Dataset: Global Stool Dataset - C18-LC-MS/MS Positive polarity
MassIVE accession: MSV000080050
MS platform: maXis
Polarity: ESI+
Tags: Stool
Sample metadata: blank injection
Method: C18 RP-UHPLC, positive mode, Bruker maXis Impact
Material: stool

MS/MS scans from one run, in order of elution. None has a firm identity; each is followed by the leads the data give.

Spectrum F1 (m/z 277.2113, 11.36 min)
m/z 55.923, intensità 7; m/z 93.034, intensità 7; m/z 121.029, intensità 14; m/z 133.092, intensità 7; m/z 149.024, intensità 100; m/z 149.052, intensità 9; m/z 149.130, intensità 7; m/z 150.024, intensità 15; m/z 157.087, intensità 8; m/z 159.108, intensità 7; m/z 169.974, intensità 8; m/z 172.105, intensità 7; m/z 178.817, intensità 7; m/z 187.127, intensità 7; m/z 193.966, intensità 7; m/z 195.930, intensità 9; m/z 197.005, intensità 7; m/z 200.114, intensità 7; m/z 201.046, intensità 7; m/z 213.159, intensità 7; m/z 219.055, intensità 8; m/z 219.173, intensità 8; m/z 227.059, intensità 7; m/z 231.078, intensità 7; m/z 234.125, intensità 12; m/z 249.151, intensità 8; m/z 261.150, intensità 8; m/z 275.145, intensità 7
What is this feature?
No formula scored well. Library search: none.

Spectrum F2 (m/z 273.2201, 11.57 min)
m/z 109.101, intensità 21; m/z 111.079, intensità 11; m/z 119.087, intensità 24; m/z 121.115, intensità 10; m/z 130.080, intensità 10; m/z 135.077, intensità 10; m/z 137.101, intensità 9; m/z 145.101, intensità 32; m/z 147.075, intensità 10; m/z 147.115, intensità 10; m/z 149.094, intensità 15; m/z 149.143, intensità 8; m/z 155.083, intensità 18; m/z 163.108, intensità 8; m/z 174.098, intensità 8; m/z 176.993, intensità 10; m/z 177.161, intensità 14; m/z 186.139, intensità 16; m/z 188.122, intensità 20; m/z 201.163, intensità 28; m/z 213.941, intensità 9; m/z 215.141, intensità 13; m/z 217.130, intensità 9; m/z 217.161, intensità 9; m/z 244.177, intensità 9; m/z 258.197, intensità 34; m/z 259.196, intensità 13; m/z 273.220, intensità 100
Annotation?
Tentative composition C19H29O+.

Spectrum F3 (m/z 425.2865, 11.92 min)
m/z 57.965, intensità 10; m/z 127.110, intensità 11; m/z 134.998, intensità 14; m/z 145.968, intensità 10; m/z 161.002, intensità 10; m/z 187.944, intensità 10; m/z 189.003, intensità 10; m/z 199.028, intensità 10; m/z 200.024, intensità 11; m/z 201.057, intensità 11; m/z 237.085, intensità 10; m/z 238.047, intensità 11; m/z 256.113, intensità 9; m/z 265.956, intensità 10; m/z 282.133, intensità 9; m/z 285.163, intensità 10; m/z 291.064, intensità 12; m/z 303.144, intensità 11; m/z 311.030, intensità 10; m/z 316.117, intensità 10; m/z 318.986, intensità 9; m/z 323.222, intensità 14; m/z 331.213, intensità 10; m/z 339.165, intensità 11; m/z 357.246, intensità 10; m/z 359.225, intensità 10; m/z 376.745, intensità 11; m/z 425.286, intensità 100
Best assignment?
Tentative composition C22H42NaO6+. This ion alone may not settle the call. Some main peaks are unassigned, so the spectrum may be mixed.

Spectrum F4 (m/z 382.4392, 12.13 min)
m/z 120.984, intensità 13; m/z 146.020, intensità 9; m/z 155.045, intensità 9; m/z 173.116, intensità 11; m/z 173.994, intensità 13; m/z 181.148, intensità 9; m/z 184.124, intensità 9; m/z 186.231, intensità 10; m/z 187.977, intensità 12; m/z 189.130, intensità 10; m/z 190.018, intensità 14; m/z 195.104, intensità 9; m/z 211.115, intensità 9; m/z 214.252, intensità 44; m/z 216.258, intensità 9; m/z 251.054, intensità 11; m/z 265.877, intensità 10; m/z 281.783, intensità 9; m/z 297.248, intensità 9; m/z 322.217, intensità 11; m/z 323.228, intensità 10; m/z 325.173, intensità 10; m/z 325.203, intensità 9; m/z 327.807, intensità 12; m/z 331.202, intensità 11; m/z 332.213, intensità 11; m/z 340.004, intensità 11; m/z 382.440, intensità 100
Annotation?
Tentative composition C26H56N+.

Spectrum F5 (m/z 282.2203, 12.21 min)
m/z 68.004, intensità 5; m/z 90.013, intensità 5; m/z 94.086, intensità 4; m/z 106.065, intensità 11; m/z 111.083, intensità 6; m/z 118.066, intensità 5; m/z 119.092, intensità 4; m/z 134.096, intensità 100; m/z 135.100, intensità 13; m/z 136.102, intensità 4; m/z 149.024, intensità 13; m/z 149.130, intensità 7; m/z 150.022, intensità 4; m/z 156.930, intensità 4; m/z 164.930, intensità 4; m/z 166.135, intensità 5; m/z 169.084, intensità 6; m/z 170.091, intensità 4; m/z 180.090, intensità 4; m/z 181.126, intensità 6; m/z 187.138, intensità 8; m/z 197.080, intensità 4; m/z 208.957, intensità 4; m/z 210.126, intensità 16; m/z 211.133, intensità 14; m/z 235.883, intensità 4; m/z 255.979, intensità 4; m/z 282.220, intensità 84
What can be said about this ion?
Likely DBDPA, CC(C)(C)c1ccc(Nc2ccc(C(C)(C)C)cc2)cc1 or a close isomer (C20H27N, [M+H]+). Class: Benzene and substituted derivatives. Confidence 0.75.
Fragment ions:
  282.220 precursor
  210.126 C15H16N+ (loss of C5H12)
  134.096 C9H12N+ (loss of C11H16)
  118.066 C8H8N+ (loss of C12H20)
  106.065 C7H8N+ (loss of C13H20)
Chance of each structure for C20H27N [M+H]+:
  DBDPA, CC(C)(C)c1ccc(Nc2ccc(C(C)(C)C)cc2)cc1 (0.43)
  N-phenyl-4-(2,4,4-trimethylpentan-2-yl)aniline, CC(C)(C)CC(C)(C)c1ccc(Nc2ccccc2)cc1 (0.12)
  not listed (0.45)

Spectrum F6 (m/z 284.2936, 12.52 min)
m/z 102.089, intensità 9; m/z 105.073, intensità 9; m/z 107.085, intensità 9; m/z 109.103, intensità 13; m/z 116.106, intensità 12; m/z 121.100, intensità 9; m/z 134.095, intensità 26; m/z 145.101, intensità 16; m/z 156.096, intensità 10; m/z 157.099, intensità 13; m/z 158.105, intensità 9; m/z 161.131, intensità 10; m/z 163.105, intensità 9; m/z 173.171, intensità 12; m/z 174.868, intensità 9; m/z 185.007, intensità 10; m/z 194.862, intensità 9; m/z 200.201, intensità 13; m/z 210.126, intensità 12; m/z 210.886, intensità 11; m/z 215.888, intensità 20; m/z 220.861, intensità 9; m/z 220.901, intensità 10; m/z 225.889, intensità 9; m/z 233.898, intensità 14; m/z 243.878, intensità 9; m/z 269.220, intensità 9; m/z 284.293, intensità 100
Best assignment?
Tentative composition C18H38NO+.

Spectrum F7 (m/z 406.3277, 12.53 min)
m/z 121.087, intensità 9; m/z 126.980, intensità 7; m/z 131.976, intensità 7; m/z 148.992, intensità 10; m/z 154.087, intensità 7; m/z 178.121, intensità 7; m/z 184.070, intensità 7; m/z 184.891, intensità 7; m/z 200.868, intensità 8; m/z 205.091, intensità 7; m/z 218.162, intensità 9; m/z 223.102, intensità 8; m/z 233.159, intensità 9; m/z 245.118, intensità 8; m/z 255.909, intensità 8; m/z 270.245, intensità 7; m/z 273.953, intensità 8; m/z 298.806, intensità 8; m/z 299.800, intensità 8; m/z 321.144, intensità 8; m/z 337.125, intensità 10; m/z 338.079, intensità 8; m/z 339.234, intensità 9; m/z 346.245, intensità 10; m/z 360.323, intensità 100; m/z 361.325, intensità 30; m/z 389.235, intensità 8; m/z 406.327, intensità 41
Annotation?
Tentative composition C25H44NO3+. A better scan would help confirm this. Confidence 0.80.
Fragment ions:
  406.327 precursor
  360.323 C24H42NO+ (loss of CH2O2)
  178.121 C11H16NO+
  154.087 C8H12NO2+
  121.087 C5H13O3+

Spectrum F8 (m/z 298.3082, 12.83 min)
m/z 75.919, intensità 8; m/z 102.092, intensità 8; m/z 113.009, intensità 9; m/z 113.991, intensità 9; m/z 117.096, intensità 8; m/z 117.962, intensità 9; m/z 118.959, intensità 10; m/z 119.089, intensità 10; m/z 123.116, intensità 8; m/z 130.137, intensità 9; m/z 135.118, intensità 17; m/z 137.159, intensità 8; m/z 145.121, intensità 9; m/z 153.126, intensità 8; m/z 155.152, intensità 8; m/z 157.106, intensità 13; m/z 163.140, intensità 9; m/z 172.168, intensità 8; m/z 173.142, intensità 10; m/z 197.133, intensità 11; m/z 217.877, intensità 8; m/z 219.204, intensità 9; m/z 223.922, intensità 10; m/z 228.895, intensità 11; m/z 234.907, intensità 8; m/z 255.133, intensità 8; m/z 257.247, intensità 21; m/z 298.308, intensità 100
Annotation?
Tentative composition C19H40NO+. A better scan would help confirm this.

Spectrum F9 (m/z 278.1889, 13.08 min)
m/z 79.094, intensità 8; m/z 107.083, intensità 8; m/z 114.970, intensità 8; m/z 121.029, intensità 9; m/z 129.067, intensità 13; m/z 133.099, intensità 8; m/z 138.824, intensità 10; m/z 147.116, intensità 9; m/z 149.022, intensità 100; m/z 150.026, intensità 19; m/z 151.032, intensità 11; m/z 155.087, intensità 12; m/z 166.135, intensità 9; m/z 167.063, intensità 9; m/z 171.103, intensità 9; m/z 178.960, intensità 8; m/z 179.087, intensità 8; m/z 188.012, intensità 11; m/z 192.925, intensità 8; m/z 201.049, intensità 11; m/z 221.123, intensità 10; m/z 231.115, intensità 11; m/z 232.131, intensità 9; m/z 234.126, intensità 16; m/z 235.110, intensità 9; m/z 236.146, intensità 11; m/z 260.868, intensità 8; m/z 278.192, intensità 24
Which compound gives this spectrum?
Tentative composition C20H24N+. A better scan would help confirm this. Some main peaks are unassigned, so the spectrum may be mixed.

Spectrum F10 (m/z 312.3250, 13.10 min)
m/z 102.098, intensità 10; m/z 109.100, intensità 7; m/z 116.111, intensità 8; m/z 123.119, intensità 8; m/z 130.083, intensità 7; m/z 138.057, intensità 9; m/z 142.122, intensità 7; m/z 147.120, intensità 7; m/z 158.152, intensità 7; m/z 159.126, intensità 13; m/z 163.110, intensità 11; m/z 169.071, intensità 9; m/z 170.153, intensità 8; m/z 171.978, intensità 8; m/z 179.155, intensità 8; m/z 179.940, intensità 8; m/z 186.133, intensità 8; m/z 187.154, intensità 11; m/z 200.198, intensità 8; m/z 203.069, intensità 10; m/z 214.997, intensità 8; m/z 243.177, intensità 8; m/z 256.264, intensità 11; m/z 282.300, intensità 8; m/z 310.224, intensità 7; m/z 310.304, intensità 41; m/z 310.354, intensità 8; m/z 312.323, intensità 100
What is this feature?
Tentative composition C20H42NO+. A better scan would help confirm this.

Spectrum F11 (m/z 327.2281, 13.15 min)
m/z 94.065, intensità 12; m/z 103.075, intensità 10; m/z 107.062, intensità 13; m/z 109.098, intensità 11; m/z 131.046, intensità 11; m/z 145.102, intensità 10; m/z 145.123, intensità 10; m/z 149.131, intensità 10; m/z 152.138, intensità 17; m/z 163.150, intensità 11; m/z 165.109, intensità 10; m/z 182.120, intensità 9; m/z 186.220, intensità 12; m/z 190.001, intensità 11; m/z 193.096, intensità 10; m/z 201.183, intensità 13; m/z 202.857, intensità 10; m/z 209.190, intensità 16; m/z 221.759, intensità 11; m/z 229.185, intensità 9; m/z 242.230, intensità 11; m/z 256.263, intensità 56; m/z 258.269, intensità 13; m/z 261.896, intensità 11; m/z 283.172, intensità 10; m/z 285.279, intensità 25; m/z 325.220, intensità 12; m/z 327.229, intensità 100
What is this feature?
Small ions: 145.102 C11H13+, 94.065 C6H8N+. No formula scored well. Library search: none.

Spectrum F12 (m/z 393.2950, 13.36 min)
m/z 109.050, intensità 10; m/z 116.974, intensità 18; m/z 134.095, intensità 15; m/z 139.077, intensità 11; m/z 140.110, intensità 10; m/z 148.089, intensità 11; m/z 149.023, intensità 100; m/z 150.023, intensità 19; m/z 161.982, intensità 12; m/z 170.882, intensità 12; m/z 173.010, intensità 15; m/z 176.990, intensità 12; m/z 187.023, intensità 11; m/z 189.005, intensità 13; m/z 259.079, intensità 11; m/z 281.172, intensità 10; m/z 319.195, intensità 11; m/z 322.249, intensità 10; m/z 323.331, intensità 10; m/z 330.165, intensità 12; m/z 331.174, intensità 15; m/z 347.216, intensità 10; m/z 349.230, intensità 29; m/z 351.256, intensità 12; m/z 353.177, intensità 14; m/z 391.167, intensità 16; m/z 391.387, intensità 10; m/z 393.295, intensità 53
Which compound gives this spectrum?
Tentative composition C22H42NaO4+. A better scan would help confirm this. Some main peaks are unassigned, so the spectrum may be mixed.

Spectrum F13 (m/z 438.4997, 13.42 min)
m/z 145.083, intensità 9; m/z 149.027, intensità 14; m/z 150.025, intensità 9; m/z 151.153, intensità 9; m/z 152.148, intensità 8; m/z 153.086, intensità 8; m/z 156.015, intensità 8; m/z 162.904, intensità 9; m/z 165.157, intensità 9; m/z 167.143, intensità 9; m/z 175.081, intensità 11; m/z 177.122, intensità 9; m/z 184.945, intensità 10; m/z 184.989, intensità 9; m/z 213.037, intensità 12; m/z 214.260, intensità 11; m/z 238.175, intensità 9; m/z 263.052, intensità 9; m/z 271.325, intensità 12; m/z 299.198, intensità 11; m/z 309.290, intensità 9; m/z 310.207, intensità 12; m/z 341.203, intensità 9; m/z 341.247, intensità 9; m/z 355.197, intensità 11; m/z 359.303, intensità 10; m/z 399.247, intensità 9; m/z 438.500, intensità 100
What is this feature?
Tentative composition C30H64N+. A better scan would help confirm this.

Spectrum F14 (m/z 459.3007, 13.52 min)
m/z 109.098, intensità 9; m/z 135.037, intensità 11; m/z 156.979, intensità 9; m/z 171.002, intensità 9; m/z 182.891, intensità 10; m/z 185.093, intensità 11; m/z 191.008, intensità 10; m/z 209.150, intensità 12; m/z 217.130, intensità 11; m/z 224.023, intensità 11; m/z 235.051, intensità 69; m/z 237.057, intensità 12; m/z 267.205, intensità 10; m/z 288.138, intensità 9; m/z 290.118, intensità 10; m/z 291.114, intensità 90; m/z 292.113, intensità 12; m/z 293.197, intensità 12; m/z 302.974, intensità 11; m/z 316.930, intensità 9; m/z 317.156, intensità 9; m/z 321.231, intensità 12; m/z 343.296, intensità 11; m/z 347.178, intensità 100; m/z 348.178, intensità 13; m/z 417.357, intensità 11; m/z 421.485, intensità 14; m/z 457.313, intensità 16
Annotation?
Tentative composition C28H40N2NaO2+. A better scan would help confirm this. Some main peaks are unassigned, so the spectrum may be mixed.

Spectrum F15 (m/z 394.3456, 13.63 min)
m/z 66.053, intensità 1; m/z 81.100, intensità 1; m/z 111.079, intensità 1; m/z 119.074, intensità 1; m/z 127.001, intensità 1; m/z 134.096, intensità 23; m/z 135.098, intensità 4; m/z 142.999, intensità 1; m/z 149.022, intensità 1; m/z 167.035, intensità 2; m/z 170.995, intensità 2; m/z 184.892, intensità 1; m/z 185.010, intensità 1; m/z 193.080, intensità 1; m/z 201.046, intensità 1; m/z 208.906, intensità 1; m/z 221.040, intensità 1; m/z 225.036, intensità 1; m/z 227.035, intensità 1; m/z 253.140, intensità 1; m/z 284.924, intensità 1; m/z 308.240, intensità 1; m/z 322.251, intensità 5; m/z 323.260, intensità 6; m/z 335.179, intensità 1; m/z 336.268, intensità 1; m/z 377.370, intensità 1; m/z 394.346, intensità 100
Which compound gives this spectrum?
Tentatively DODPA, CC(C)(C)CC(C)(C)c1ccc(Nc2ccc(C(C)(C)CC(C)(C)C)cc2)cc1 (C28H43N, [M+H]+). A better scan would help confirm this. Confidence 0.56.
Fragment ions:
  394.346 precursor
  336.268 C24H34N+ (loss of C4H10)
  322.251 C23H32N+ (loss of C5H12)
  134.096 C9H12N+
Chance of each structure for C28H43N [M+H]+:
  DODPA, CC(C)(C)CC(C)(C)c1ccc(Nc2ccc(C(C)(C)CC(C)(C)C)cc2)cc1 (0.56)
  CCC(C)CC(C)(C)c1ccc(Nc2ccc(C(C)(C)CC(C)(C)C)cc2)cc1 (0.05)
  not listed (0.39)

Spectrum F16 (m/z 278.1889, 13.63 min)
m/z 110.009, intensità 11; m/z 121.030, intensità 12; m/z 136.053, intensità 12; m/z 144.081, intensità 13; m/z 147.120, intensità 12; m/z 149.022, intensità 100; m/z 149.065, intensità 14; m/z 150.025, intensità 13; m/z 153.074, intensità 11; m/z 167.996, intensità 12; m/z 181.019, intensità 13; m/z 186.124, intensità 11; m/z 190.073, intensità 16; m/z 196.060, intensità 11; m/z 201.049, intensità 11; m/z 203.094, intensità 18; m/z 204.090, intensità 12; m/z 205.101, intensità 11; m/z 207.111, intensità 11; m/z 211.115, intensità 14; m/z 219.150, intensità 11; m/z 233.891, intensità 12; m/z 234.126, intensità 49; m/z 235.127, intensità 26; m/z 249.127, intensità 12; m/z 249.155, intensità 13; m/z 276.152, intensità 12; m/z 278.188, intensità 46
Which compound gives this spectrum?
Tentative composition C20H24N+. A better scan would help confirm this. Some main peaks are unassigned, so the spectrum may be mixed.

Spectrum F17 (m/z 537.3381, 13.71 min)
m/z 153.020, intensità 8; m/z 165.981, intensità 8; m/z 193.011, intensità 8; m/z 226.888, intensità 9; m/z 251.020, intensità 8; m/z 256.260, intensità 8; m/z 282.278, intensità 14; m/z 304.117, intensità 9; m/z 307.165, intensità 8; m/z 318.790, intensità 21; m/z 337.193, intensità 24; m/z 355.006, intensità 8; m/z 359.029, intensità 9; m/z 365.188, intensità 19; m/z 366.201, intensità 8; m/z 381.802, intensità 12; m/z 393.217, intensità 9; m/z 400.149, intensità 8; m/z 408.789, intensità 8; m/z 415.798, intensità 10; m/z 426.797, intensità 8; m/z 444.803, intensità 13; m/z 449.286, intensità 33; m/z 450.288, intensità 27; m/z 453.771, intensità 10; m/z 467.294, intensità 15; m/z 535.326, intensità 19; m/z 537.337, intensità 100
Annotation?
Tentative composition C28H50NaO8+. A better scan would help confirm this.

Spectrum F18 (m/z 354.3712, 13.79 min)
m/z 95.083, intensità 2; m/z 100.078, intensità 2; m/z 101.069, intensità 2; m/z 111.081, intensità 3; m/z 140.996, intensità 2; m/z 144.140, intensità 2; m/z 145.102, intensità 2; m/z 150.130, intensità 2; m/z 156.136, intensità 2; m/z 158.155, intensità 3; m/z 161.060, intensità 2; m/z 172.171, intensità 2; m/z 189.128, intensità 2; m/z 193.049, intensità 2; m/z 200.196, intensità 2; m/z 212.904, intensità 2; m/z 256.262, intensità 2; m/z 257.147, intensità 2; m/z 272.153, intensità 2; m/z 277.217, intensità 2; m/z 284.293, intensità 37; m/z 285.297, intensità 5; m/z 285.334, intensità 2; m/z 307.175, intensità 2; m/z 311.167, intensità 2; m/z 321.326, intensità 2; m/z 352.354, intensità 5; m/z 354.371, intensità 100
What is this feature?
Likely formula C23H47NO ([M+H]+, ion C23H48NO+). Confidence 0.90.
Fragment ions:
  354.371 precursor
  284.293 C18H38NO+ (loss of C5H10)
  256.262 C16H34NO+ (loss of C7H14)
  158.155 C9H20NO+ (loss of C14H28)
  111.081 C7H11O+
Chance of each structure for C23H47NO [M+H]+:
  amylamine-C18:0, CCCCCCCCCCCCCCCCCC(=O)NCCCCC (0.09)
  N-undecyldodecanamide, CCCCCCCCCCCNC(=O)CCCCCCCCCCC (0.03)
  not listed (0.88)

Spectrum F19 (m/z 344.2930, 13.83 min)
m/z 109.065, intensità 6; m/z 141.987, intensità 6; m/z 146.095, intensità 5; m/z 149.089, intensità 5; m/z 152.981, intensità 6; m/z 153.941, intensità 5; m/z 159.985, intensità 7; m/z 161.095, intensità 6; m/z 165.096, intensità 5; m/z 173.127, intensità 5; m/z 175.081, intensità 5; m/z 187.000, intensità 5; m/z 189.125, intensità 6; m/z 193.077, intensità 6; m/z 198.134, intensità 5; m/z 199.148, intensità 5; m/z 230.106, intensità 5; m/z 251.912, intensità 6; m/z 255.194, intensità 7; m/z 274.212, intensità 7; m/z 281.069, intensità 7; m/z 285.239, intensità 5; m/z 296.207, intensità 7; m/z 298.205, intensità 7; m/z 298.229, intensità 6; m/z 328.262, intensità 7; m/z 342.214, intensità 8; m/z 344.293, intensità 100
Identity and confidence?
Tentative composition C23H38NO+. A better scan would help confirm this.
